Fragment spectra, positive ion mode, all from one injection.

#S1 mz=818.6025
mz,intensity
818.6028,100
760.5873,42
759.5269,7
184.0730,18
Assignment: Best ion formula, uncertain: C48H85NO7P+. A better scan would help confirm this. Elutes at 7.2 min.

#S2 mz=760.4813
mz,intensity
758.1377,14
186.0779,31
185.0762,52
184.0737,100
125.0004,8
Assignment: Best ion formula, uncertain: C41H72NNaO8P+. A better scan would help confirm this. Elutes at 6.3 min.

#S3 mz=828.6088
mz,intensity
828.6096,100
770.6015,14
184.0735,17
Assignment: Best ion formula, uncertain: C46H87NO9P+. This ion alone may not settle the call. Elutes at 6.9 min.
Peaks: 184.0735 C5H15NO4P+ | 770.6015 C44H85NO7P+ loss of C2H2O2 | 828.6096 precursor

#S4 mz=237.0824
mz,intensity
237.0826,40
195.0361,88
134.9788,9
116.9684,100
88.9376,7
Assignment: Reads as calcium adduct ion (CaC8H21O3S+). Elutes at 7.1 min.

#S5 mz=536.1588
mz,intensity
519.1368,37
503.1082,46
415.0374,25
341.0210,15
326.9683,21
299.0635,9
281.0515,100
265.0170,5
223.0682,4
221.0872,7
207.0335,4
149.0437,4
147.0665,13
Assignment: Reads as siloxane background ion. Elutes at 7.0 min.

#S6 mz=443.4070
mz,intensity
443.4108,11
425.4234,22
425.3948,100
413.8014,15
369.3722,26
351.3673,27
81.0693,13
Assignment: Best ion formula, uncertain: C27H55O4+. Elutes at 6.4 min.

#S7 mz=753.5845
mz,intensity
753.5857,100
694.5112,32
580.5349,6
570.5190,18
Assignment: Likely formula C41H83N2O6P ([M+Na]+, ion C41H83N2NaO6P+). Elutes at 6.6 min.
Peaks: 694.5112 C38H74NNaO6P+ loss of C3H9N | 753.5857 precursor

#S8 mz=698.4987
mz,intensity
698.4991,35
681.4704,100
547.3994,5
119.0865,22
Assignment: Best ion formula, uncertain: C42H68NO7+. Elutes at 6.2 min.
Peaks: 119.0865 C9H11+ | 547.3994 C33H55O6+ | 681.4704 C42H65O7+ loss of NH3 | 698.4991 precursor
Structure candidates for C42H64O7 [M+NH4]+, most likely first: CCCCCCCCCCCCCCCCCC(=O)OCC(O)C1OC(c2ccc(C)c(C)c2)OC2COC(c3ccc(C)c(C)c3)OC21 0.14 | something else 0.86

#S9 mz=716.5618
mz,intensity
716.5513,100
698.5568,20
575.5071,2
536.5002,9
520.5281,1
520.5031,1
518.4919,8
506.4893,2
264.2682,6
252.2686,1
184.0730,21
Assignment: Mass differences fit H2O to 698.5568, C6H12O6 to 536.5002. Elutes at 6.0 min.

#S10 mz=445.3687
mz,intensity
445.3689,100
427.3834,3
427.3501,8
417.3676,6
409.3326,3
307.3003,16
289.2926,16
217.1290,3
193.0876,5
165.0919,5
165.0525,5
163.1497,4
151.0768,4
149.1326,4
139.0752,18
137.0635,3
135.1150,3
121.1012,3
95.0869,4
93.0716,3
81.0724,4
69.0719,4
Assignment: Small ions: 151.0768 C9H11O2+, 149.1326 C11H17+, 121.1012 C9H13+, 95.0869 C7H11+. Elutes at 6.8 min.

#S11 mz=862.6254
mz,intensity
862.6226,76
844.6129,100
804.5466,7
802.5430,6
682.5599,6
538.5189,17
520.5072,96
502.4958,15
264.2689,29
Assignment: Tentatively the lipid Hex2Cer 34:1;O2 (C46H87NO13, [M+H]+). Elutes at 5.9 min.
Peaks: 264.2689 C18H34N+ | 502.4958 C34H64NO+ | 520.5072 C34H66NO2+ | 538.5189 C34H68NO3+ | 682.5599 C40H76NO7+ | 804.5466 C42H78NO13+ loss of C4H10 | 844.6129 C46H86NO12+ loss of H2O | 862.6226 precursor

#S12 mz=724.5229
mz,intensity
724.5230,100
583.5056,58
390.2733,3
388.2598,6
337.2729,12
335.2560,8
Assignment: Tentatively the lipid PE O-36:5 (C41H74NO7P, [M+H]+). Elutes at 6.5 min.
Peaks: 335.2560 C21H35O3+ | 337.2729 C21H37O3+ | 388.2598 C20H39NO4P+ | 583.5056 C39H67O3+ | 724.5230 precursor

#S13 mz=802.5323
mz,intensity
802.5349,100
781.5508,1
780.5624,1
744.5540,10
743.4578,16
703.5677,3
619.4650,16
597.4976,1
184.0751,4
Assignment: Likely the lipid PC 36:5 (C44H78NO8P, [M+Na]+). Elutes at 5.9 min.
Peaks: 184.0751 C12H10NO+ | 743.4578 C41H69NaO8P+ loss of C3H9N | 802.5349 precursor

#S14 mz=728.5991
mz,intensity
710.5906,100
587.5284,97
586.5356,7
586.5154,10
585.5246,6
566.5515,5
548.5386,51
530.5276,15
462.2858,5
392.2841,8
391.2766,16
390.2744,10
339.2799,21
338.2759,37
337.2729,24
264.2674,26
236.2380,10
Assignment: Likely formula C42H81NO8 ([M+H]+, ion C42H82NO8+). Elutes at 6.9 min.
Peaks: 236.2380 C16H30N+ | 264.2674 C18H34N+ | 337.2729 C21H37O3+ | 390.2744 C24H38O4+• | 530.5276 C36H68NO+ | 548.5386 C36H70NO2+ | 566.5515 C36H72NO3+ | 585.5246 C39H69O3+ | 587.5284 C35H71O6+ | 710.5906 C42H80NO7+ loss of H2O

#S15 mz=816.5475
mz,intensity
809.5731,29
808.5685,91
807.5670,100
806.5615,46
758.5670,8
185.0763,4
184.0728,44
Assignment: Best ion formula, uncertain: C45H80NNaO8P+. A better scan would help confirm this. Much of the strong signal is not assigned to this ion. Elutes at 6.1 min.

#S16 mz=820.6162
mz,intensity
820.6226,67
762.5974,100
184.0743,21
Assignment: Likely the lipid PC O-40:6 (C48H86NO7P, [M+H]+). Elutes at 7.2 min.
Peaks: 184.0743 C5H15NO4P+ | 762.5974 C46H83O6P+• | 820.6226 precursor

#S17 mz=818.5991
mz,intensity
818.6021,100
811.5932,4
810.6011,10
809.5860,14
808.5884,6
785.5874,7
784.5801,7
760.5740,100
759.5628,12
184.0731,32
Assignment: Best ion formula, uncertain: C48H85NO7P+. A better scan would help confirm this. Elutes at 6.4 min.
Peaks: 184.0731 C5H15NO4P+ | 759.5628 C45H78NO6P+• | 760.5740 C46H81O6P+• | 818.6021 precursor

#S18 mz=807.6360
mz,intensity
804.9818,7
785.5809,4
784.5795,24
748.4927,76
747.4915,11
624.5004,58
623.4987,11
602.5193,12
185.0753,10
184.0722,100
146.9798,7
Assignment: Tentatively the lipid SM 42:5;O2 (C47H87N2O6P, [M+H]+). Elutes at 6.5 min.
Peaks: 184.0722 C5H15NO4P+ | 624.5004 C36H69N2O4P+•

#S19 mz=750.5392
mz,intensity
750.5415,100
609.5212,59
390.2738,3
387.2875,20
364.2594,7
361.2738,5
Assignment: The ion is C43H77NO7P+. Elutes at 6.8 min.

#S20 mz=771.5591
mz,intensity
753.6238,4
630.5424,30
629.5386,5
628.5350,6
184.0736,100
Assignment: Best ion formula, uncertain: C42H80N2O8P+. Elutes at 7.1 min.
Peaks: 184.0736 C5H15NO4P+

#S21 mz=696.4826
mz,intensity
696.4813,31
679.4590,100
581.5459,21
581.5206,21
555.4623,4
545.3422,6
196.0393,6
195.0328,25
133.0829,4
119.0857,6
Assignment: Mass differences fit NH3 to 679.4590. Small ions: 119.0857 C9H11+. Elutes at 5.8 min.

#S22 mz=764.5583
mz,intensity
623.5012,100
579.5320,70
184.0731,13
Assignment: Best ion formula, uncertain: C44H79NO7P+. A better scan would help confirm this. Elutes at 6.3 min.
Peaks: 184.0731 C5H15NO4P+ | 579.5320 C37H71O4+

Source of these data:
Organism or sample type: Homo sapiens
Method: positive mode QTOF
Material: fasted plasma
Clinical group: healthy control
Project: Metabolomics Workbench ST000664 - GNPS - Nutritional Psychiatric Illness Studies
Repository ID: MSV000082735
